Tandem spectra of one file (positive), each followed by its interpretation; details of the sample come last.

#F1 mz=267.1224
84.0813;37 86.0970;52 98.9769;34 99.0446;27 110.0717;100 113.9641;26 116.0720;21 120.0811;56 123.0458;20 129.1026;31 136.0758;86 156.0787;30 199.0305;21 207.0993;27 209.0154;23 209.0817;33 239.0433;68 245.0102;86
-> Small ions: 136.0758 C8H10NO+, 129.1026 C6H13N2O+, 120.0811 C8H10N+, 99.0446 C5H7O2+, 86.0970 C5H12N+, 84.0813 C5H10N+. Retention time: 1.4 min.

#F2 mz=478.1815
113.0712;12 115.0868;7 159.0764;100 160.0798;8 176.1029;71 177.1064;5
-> Small ions: 159.0764 C6H11N2O3+, 115.0868 C5H11N2O+, 113.0712 C5H9N2O+. Retention time: 1.4 min.

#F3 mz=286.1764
84.0452;12 [C4H6NO+] 84.0814;21 [C5H10N+] 86.0978;53 110.0717;13 [C5H8N3+] 116.0708;49 [C5H10NO2+] 127.0866;100 [C6H11N2O+] 129.1024;14 [C6H13N2O+] 143.1196;7 155.0836;83 156.0870;8 173.0921;36 [C7H13N2O3+] 185.0507;7 224.0851;10 226.1010;10 229.1548;19 [C11H21N2O3+ loss of C2H3NO] 241.0746;18 259.0854;12 286.1760;49 [C13H24N3O4+ precursor]
-> Ion C13H24N3O4+, likely [M+H]+ of C13H23N3O4; structure open. This scan alone may not settle the call. (p = 0.90). Retention time: 1.4 min.

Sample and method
Listed for the study as a whole: Homo sapiens, environmental samples
Acquired on: Orbitrap (Q-Exactive)
Preparation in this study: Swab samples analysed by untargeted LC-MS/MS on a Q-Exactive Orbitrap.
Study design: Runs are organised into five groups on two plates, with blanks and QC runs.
Material: swab
